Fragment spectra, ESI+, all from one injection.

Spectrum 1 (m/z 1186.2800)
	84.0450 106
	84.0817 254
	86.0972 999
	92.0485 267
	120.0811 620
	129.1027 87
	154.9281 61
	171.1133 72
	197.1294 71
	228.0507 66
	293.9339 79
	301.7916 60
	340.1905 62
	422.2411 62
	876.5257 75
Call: By mass alone: 171.1133 C8H15N2O2+, 129.1027 C6H13N2O+, 86.0972 C5H12N+, 84.0817 C5H10N+, 84.0450 C4H6NO+. RT = 573 s

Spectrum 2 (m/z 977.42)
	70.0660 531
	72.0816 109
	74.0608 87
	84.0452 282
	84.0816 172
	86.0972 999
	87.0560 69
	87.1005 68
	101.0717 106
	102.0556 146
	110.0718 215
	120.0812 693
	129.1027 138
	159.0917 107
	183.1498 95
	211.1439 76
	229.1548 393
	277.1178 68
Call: By mass alone: 159.0917 C10H11N2+, 129.1027 C6H13N2O+, 102.0556 C4H8NO2+, 101.0717 C4H9N2O+, 87.0560 C3H7N2O+, 86.0972 C5H12N+, 84.0816 C5H10N+, 84.0452 C4H6NO+, 74.0608 C3H8NO+, 72.0816 C4H10N+, 70.0660 C4H8N+. RT = 565 s

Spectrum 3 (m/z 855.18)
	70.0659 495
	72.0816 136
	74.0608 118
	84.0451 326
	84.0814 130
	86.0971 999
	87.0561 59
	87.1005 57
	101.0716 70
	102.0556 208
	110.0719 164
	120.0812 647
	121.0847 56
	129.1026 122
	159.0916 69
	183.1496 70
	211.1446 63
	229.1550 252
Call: By mass alone: 159.0916 C10H11N2+, 129.1026 C6H13N2O+, 102.0556 C4H8NO2+, 101.0716 C4H9N2O+, 87.0561 C3H7N2O+, 86.0971 C5H12N+, 84.0814 C5H10N+, 84.0451 C4H6NO+, 74.0608 C3H8NO+, 72.0816 C4H10N+, 70.0659 C4H8N+. RT = 566 s

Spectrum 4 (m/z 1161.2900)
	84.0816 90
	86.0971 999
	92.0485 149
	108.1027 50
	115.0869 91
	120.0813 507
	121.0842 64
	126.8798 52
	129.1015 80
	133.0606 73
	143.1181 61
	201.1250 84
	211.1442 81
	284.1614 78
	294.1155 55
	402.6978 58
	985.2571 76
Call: By mass alone: 143.1181 C7H15N2O+, 115.0869 C5H11N2O+, 86.0971 C5H12N+, 84.0816 C5H10N+. RT = 573 s

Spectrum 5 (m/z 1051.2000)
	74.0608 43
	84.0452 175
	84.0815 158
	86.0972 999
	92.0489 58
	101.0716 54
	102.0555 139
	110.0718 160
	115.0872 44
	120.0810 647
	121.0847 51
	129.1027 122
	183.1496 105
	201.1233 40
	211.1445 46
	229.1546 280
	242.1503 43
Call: By mass alone: 129.1027 C6H13N2O+, 102.0555 C4H8NO2+, 101.0716 C4H9N2O+, 86.0972 C5H12N+, 84.0815 C5H10N+, 84.0452 C4H6NO+. RT = 577 s

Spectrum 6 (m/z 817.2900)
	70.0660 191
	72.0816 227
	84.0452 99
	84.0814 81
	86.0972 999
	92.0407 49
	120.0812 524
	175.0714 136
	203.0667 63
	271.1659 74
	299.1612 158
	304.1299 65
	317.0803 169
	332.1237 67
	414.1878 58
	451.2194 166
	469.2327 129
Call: By mass alone: 86.0972 C5H12N+, 84.0814 C5H10N+, 84.0452 C4H6NO+, 72.0816 C4H10N+, 70.0660 C4H8N+. RT = 569 s

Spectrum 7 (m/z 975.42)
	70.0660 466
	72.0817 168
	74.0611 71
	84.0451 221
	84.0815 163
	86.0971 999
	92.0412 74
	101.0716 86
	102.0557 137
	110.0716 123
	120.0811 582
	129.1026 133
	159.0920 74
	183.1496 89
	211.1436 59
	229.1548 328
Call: By mass alone: 159.0920 C10H11N2+, 129.1026 C6H13N2O+, 110.0716 C5H8N3+, 102.0557 C4H8NO2+, 101.0716 C4H9N2O+, 86.0971 C5H12N+, 84.0815 C5H10N+, 84.0451 C4H6NO+, 72.0817 C4H10N+, 70.0660 C4H8N+. RT = 570 s

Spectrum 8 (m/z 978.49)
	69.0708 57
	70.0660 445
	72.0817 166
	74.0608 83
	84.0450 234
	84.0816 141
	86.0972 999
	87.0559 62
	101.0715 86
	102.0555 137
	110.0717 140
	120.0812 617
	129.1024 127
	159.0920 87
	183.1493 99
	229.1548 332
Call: By mass alone: 159.0920 C10H11N2+, 110.0717 C5H8N3+, 102.0555 C4H8NO2+, 101.0715 C4H9N2O+, 87.0559 C3H7N2O+, 86.0972 C5H12N+, 84.0816 C5H10N+, 84.0450 C4H6NO+, 74.0608 C3H8NO+, 72.0817 C4H10N+, 70.0660 C4H8N+, 69.0708 C5H9+. RT = 571 s

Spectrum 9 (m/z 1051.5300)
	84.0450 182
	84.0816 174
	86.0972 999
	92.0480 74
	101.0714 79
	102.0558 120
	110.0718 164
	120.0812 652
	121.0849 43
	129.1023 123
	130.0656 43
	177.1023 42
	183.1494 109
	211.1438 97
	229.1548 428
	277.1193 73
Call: By mass alone: 102.0558 C4H8NO2+, 101.0714 C4H9N2O+, 86.0972 C5H12N+, 84.0816 C5H10N+, 84.0450 C4H6NO+. RT = 566 s

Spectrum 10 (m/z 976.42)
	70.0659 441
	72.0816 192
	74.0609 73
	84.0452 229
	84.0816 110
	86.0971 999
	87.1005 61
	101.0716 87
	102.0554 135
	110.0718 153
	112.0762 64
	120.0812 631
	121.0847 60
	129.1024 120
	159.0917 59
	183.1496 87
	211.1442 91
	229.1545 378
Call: By mass alone: 159.0917 C10H11N2+, 129.1024 C6H13N2O+, 112.0762 C6H10NO+, 102.0554 C4H8NO2+, 101.0716 C4H9N2O+, 86.0971 C5H12N+, 84.0816 C5H10N+, 84.0452 C4H6NO+, 74.0609 C3H8NO+, 72.0816 C4H10N+, 70.0659 C4H8N+. RT = 572 s

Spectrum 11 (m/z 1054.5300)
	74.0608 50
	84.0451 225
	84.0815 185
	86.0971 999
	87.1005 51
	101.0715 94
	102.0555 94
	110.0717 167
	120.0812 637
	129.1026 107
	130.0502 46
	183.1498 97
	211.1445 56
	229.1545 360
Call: By mass alone: 129.1026 C6H13N2O+, 110.0717 C5H8N3+, 102.0555 C4H8NO2+, 101.0715 C4H9N2O+, 86.0971 C5H12N+, 84.0815 C5H10N+, 84.0451 C4H6NO+, 74.0608 C3H8NO+. RT = 568 s

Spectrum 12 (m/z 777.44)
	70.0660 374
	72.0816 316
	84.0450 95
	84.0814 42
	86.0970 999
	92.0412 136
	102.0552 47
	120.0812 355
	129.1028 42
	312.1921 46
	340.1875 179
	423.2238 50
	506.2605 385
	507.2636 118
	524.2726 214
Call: By mass alone: 86.0970 C5H12N+, 84.0450 C4H6NO+, 72.0816 C4H10N+, 70.0660 C4H8N+. RT = 570 s

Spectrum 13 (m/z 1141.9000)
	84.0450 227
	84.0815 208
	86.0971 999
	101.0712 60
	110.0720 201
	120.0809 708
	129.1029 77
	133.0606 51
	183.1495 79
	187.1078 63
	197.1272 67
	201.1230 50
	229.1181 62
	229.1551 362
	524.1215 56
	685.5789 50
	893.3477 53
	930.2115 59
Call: By mass alone: 129.1029 C6H13N2O+, 101.0712 C4H9N2O+, 86.0971 C5H12N+, 84.0815 C5H10N+, 84.0450 C4H6NO+. RT = 573 s

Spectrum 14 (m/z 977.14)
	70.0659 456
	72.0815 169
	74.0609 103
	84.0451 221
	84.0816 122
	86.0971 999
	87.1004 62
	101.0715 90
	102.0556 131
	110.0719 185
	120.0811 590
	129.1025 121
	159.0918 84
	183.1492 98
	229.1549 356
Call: By mass alone: 159.0918 C10H11N2+, 129.1025 C6H13N2O+, 102.0556 C4H8NO2+, 101.0715 C4H9N2O+, 86.0971 C5H12N+, 84.0816 C5H10N+, 84.0451 C4H6NO+, 74.0609 C3H8NO+, 72.0815 C4H10N+, 70.0659 C4H8N+. RT = 573 s

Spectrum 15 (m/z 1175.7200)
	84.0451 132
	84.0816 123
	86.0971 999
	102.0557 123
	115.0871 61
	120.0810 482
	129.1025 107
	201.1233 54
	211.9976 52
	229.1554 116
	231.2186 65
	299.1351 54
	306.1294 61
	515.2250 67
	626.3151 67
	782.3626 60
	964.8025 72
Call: By mass alone: 129.1025 C6H13N2O+, 115.0871 C5H11N2O+, 102.0557 C4H8NO2+, 86.0971 C5H12N+, 84.0816 C5H10N+, 84.0451 C4H6NO+. RT = 567 s

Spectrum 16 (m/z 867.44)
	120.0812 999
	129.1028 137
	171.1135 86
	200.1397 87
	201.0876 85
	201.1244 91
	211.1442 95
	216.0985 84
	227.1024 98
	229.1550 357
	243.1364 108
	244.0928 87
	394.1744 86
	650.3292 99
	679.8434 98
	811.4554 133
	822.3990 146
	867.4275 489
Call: By mass alone: 171.1135 C8H15N2O2+, 129.1028 C6H13N2O+. RT = 574 s

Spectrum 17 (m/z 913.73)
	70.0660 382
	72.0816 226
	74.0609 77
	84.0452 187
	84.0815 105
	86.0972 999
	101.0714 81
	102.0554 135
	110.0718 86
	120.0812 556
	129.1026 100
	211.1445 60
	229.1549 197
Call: By mass alone: 129.1026 C6H13N2O+, 110.0718 C5H8N3+, 102.0554 C4H8NO2+, 101.0714 C4H9N2O+, 86.0972 C5H12N+, 84.0815 C5H10N+, 84.0452 C4H6NO+, 74.0609 C3H8NO+, 72.0816 C4H10N+, 70.0660 C4H8N+. RT = 578 s

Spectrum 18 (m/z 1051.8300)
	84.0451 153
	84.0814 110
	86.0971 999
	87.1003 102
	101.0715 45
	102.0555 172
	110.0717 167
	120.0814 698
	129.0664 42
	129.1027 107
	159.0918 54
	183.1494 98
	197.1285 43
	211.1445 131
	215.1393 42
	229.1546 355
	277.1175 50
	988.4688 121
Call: By mass alone: 159.0918 C10H11N2+, 129.1027 C6H13N2O+, 110.0717 C5H8N3+, 102.0555 C4H8NO2+, 86.0971 C5H12N+, 84.0814 C5H10N+, 84.0451 C4H6NO+. RT = 576 s

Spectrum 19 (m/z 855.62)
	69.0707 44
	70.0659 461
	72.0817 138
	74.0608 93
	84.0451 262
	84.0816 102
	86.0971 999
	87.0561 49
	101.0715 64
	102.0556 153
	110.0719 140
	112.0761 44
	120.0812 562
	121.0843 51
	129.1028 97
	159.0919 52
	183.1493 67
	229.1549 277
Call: By mass alone: 159.0919 C10H11N2+, 129.1028 C6H13N2O+, 102.0556 C4H8NO2+, 101.0715 C4H9N2O+, 86.0971 C5H12N+, 84.0816 C5H10N+, 84.0451 C4H6NO+, 74.0608 C3H8NO+, 72.0817 C4H10N+, 70.0659 C4H8N+. RT = 568 s

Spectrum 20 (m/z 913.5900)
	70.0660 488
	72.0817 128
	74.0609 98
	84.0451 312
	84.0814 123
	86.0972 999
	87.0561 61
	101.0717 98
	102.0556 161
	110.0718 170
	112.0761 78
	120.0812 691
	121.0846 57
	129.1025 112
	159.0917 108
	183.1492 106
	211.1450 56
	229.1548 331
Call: By mass alone: 159.0917 C10H11N2+, 129.1025 C6H13N2O+, 112.0761 C6H10NO+, 102.0556 C4H8NO2+, 101.0717 C4H9N2O+, 87.0561 C3H7N2O+, 86.0972 C5H12N+, 84.0814 C5H10N+, 84.0451 C4H6NO+, 74.0609 C3H8NO+, 72.0817 C4H10N+, 70.0660 C4H8N+. RT = 564 s

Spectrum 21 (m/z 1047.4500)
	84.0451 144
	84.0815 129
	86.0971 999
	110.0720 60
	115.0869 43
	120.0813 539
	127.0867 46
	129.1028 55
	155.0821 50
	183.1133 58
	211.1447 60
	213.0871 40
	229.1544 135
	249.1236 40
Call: By mass alone: 129.1028 C6H13N2O+, 86.0971 C5H12N+, 84.0815 C5H10N+, 84.0451 C4H6NO+. RT = 568 s

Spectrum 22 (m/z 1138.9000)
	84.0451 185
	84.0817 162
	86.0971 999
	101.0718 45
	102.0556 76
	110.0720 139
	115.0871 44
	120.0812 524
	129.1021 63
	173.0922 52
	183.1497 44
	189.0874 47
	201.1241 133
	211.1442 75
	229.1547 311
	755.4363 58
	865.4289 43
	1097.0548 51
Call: By mass alone: 173.0922 C7H13N2O3+, 102.0556 C4H8NO2+, 86.0971 C5H12N+, 84.0817 C5H10N+, 84.0451 C4H6NO+. RT = 575 s

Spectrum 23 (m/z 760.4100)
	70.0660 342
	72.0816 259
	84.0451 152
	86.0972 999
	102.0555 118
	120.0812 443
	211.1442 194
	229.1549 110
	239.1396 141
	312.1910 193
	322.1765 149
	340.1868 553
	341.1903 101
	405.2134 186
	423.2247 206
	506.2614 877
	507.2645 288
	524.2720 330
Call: By mass alone: 102.0555 C4H8NO2+, 86.0972 C5H12N+, 84.0451 C4H6NO+, 72.0816 C4H10N+, 70.0660 C4H8N+. RT = 569 s

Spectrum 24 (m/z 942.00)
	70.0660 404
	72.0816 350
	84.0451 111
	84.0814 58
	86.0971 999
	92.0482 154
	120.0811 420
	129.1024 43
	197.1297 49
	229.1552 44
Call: By mass alone: 86.0971 C5H12N+, 84.0814 C5H10N+, 84.0451 C4H6NO+, 72.0816 C4H10N+, 70.0660 C4H8N+. RT = 572 s

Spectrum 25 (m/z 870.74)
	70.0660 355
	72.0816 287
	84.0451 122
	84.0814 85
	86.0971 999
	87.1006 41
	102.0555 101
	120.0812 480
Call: By mass alone: 102.0555 C4H8NO2+, 86.0971 C5H12N+, 84.0814 C5H10N+, 84.0451 C4H6NO+, 72.0816 C4H10N+, 70.0660 C4H8N+. RT = 574 s

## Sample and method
Sample origin: Nostoc punctiforme
Acquired on: Q Exactive
Preparation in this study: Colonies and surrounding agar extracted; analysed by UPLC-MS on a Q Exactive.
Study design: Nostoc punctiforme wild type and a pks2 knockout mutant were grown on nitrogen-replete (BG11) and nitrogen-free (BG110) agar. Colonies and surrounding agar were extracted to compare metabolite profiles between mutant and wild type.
Run details: genotype: wild type; strain: ATCC 29133 (PCC 73102)
Data set: Nostoc punctiforme ATCC 29133
